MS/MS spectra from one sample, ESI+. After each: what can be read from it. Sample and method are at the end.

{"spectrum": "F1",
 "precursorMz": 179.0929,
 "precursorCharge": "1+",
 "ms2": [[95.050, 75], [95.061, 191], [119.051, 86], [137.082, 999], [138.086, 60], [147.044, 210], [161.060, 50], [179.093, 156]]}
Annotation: Best ion formula, uncertain: C8H11N4O+. This scan alone may not settle the call. Confidence 0.70. Retention 0.3 min.
Peak formulas, by exact mass: 95.061: C5H7N2+ loss of C3H4N2O; 137.082: C6H9N4+ loss of C2H2O; 147.044: C7H5N3O+•; 179.093: C8H11N4O+ (precursor)

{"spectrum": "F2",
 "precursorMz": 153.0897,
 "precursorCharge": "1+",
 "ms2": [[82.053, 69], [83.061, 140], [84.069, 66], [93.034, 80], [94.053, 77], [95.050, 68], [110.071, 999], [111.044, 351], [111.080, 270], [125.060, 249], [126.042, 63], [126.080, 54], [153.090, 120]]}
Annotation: Ion C9H13O2+, likely [M+H]+ of C9H12O2; structure open. Retention 0.3 min.

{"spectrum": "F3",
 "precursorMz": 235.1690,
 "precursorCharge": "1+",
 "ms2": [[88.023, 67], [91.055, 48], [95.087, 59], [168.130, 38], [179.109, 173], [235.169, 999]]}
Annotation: Ion C15H23O2+, likely [M+H]+ of C15H22O2; structure open. Retention 0.3 min.

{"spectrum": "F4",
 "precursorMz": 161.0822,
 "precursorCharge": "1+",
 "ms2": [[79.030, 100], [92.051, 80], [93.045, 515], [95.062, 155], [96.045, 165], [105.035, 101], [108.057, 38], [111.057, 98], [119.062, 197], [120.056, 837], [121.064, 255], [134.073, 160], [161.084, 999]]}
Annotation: Neutral losses: HCN to 134.073. By mass alone: 120.056 C6H6N3+, 96.045 C5H6NO+, 93.045 C5H5N2+. No formula scored well. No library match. Retention 0.3 min.

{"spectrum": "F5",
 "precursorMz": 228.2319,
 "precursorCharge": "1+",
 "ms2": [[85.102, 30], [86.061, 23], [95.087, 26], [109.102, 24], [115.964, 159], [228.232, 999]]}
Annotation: Composition C14H30NO+; not identified further. This scan alone may not settle the call. Retention 0.3 min.

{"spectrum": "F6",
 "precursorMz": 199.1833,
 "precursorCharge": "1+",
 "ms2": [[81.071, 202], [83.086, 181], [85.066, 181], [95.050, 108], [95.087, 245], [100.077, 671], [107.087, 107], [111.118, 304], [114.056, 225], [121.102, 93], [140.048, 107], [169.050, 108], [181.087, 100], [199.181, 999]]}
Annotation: No formula scored well. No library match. Retention 0.3 min.

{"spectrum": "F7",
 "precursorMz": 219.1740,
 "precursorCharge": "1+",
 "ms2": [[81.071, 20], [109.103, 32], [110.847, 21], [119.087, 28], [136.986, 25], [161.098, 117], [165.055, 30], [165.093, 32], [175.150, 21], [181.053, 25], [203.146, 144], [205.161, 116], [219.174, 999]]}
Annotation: Composition C15H23O+; not identified further. Retention 0.3 min.

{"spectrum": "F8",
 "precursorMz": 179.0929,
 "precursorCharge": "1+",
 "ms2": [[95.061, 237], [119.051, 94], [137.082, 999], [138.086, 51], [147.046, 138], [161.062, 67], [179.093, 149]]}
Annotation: Best ion formula, uncertain: C8H11N4O+. This scan alone may not settle the call. Confidence 0.76. Retention 0.4 min.
Peak formulas, by exact mass: 95.061: C5H7N2+ loss of C3H4N2O; 137.082: C6H9N4+ loss of C2H2O; 179.093: C8H11N4O+ (precursor)

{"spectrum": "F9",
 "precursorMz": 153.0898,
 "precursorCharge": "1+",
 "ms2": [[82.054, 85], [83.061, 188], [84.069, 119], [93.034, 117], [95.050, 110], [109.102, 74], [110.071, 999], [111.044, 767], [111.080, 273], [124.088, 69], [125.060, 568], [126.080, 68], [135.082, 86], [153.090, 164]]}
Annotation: Reads as inorganic or metal-containing ion. This scan alone may not settle the call. Confidence 0.78. Retention 0.4 min.

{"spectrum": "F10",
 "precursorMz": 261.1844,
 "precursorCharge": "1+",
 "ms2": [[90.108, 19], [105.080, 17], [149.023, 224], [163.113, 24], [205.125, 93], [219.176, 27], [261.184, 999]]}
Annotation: Best ion formula, uncertain: C17H25O2+. This spectrum alone may not be enough to confirm it. Retention 0.4 min.

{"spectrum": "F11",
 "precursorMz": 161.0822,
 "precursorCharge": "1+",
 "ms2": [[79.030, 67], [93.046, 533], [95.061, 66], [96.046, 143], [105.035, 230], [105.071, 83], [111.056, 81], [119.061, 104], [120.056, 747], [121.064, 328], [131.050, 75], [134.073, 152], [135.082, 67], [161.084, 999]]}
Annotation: Neutral losses: HCN to 134.073. By mass alone: 120.056 C6H6N3+. No formula scored well. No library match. Retention 0.4 min.

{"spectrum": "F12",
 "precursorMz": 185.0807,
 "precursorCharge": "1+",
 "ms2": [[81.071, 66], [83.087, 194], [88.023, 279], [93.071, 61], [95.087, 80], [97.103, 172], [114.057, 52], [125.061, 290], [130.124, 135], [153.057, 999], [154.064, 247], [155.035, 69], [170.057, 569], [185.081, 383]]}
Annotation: Composition C9H13O4+; not identified further. This scan alone may not settle the call. Some main peaks are unassigned, so the spectrum may be mixed. Retention 0.4 min.

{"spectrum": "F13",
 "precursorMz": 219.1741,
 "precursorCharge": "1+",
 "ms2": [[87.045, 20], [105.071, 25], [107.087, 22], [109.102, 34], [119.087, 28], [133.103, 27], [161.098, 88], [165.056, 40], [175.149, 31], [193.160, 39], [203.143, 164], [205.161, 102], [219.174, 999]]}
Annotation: Best ion formula, uncertain: C15H23O+. Confidence 0.88. Retention 0.4 min.
Peak formulas, by exact mass: 105.071: C8H9+ loss of C7H14O; 107.087: C8H11+ loss of C7H12O; 109.102: C8H13+ loss of C7H10O; 119.087: C9H11+ loss of C6H12O; 175.149: C13H19+ loss of C2H4O; 193.160: C13H21O+ loss of C2H2; 203.143: C14H19O+ loss of CH4; 219.174: C15H23O+ (precursor)
Ranked candidates for C15H24O2 [M+H-H2O]+: 3,5-Di-tert-butyl-4-hydroxybenzyl alcohol, CC(C)(C)c1cc(CO)cc(C(C)(C)C)c1O: 0.49; 2,6-di-tert-butyl-4-methoxyphenol, COc1cc(C(C)(C)C)c(O)c(C(C)(C)C)c1: 0.07; 2,5-Di-tert-butyl-4-methoxyphenol, COc1cc(C(C)(C)C)c(O)cc1C(C)(C)C: 0.03; not listed: 0.41

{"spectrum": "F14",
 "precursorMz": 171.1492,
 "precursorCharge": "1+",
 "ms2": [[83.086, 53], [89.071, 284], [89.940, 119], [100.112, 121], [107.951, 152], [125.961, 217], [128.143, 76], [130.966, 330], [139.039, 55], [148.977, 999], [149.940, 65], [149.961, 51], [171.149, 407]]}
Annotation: Best ion formula, uncertain: C9H19N2O+. This scan alone may not settle the call. Some main peaks are unassigned, so the spectrum may be mixed. Retention 0.5 min.

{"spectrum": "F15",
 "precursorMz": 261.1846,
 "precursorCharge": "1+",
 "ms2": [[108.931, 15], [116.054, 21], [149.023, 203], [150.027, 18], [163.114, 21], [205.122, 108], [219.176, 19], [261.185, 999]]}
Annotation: Best ion formula, uncertain: C17H25O2+. This spectrum alone may not be enough to confirm it. Retention 0.5 min.

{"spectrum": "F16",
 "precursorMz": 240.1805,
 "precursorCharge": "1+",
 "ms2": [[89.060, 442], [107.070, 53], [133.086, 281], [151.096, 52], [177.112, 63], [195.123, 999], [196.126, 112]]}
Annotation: Likely 3,6,9,12-Tetraoxatetradecan-1-ol, CCOCCOCCOCCOCCO (C10H22O5, [M+NH4]+). Confidence 0.73. Retention 0.5 min.
Peak formulas, by exact mass: 89.060: C4H9O2+ loss of C6H17NO3; 107.070: C4H11O3+ from *OCCOCCO; 151.096: C6H15O4+ from *OCCOCCOCCO; 177.112: C8H17O4+ loss of C2H9NO; 195.123: C8H19O5+ loss of C2H7N
Ranked candidates for C10H22O5 [M+NH4]+: 3,6,9,12-Tetraoxatetradecan-1-ol, CCOCCOCCOCCOCCO: 0.73; not listed: 0.27

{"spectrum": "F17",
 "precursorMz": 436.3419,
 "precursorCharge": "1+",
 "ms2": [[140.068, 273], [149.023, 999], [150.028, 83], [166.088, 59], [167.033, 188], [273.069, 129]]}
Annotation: Best ion formula, uncertain: C26H46NO4+. Likely class: Benzene and substituted derivatives. Confidence 0.72. Retention 0.5 min.
Peak formulas, by exact mass: 149.023: C8H5O3+; 167.033: C8H7O4+

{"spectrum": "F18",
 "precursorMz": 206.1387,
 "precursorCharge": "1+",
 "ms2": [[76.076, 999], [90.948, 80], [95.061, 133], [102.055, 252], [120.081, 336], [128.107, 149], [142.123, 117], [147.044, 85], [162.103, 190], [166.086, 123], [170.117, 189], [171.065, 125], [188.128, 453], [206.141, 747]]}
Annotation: Neutral losses: H2O to 188.128, 2 H2O to 170.117, CH2O2 + H2O to 142.123. Formula candidates: C9H20NO4+, score 0.93. The first would be C9H19NO4 as [M+H]+. If C9H20NO4+: fragments: 188.128 C9H18NO3+, 170.117 C9H16NO2+, 142.123 C8H16NO+, 128.107 C7H14NO+, 120.081 C8H10N+, 102.055 C4H8NO2+, 76.076 C3H10NO+. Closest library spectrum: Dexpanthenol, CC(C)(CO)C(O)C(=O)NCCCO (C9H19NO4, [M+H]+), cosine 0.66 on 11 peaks; too weak to name it. Retention 0.5 min.

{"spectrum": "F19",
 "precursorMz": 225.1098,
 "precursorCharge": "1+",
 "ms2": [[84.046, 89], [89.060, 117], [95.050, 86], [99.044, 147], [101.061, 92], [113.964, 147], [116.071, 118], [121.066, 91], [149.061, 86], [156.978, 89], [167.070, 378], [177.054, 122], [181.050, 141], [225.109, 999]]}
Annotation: Best ion formula, uncertain: C10H18NaO4+. This scan alone may not settle the call. Retention 0.6 min.

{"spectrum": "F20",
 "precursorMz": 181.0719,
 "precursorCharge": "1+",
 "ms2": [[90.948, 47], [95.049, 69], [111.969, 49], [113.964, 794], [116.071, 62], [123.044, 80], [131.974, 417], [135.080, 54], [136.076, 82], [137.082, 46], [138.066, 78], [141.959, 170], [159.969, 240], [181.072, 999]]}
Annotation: Best ion formula, uncertain: C7H9N4O2+. Some main peaks are unassigned, so the spectrum may be mixed. Retention 0.6 min.

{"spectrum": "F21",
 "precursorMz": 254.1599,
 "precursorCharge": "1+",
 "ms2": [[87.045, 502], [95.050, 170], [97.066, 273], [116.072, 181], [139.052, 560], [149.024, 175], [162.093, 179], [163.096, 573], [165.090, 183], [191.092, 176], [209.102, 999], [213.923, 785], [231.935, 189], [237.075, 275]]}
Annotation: Composition C10H24NO6+; not identified further. This scan alone may not settle the call. Retention 0.6 min.

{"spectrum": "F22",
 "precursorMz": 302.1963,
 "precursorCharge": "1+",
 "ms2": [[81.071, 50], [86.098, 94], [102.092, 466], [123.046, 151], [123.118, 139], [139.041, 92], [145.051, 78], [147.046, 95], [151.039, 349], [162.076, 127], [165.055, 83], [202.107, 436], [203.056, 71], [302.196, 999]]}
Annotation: Tentatively CC1(C)CC(OC(=O)CCC(=O)O)CC(C)(C)N1CCO (C15H27NO5, [M+H]+). This scan alone may not settle the call. Confidence 0.66. Retention 0.6 min.
Peak formulas, by exact mass: 102.092: C5H12NO+; 151.039: C8H7O3+ loss of C7H21NO2; 162.076: C6H12NO4+ loss of C9H16O; 165.055: C9H9O3+ loss of C6H19NO2; 202.107: C9H16NO4+ loss of C6H12O; 302.196: C15H28NO5+ (precursor)
Ranked candidates for C15H27NO5 [M+H]+: CC1(C)CC(OC(=O)CCC(=O)O)CC(C)(C)N1CCO: 0.66; not listed: 0.34

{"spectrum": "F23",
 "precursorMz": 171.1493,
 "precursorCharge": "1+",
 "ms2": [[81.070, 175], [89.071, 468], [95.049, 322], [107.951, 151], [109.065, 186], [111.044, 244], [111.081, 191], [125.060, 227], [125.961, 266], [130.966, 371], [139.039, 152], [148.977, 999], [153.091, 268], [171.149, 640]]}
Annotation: Best ion formula, uncertain: C9H19N2O+. Some main peaks are unassigned, so the spectrum may be mixed. Retention 0.6 min.

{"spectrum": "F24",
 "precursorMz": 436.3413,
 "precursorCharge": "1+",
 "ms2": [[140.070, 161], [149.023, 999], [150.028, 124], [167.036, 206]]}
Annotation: Best ion formula, uncertain: C26H46NO4+. Confidence 0.72. Retention 0.6 min.
Peak formulas, by exact mass: 140.070: C7H10NO2+; 149.023: C8H5O3+

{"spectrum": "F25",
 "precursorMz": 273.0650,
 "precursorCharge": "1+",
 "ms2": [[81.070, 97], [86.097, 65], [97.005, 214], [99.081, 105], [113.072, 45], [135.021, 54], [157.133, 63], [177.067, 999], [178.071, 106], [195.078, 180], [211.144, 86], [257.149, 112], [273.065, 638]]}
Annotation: By mass alone: 99.081 C6H11O+, 86.097 C5H12N+, 81.070 C6H9+. No formula scored well. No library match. Retention 0.6 min.

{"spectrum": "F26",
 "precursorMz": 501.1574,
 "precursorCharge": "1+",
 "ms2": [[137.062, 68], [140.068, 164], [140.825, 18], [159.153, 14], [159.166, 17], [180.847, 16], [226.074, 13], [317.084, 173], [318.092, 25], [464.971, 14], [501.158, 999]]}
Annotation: Composition C20H30NaO13+; not identified further. This scan alone may not settle the call. Retention 0.7 min.

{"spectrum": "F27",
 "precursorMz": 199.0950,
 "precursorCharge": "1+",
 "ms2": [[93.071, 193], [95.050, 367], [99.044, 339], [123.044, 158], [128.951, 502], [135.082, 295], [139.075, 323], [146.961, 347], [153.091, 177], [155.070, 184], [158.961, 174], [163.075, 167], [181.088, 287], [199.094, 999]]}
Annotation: Neutral losses: 2 H2O to 163.075, CH2O2 to 153.091, C2H4O2 to 139.075. By mass alone: 155.070 C8H11O3+, 123.044 C7H7O2+, 99.044 C5H7O2+, 95.050 C6H7O+. No formula scored well. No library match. Retention 0.7 min.

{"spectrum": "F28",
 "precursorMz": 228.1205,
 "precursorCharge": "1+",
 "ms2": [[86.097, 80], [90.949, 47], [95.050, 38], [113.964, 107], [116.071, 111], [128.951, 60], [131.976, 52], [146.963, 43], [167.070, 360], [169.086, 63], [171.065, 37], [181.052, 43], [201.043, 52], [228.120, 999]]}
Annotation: Composition C9H19NNaO4+; not identified further. Another ion of the same compound would help confirm this. Retention 0.7 min.

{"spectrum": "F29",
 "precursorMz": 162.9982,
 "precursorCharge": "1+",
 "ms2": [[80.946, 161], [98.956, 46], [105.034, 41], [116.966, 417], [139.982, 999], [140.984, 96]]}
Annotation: Reads as inorganic or metal-containing ion. Confidence 0.80. Retention 0.7 min.

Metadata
Source given for the study: environmental samples
MS platform: Q Exactive
Material: surface swab
Extract: 50% ethanol swab
Setting: roommates apartment
Title: MS Human Habitat Group 4
Accession: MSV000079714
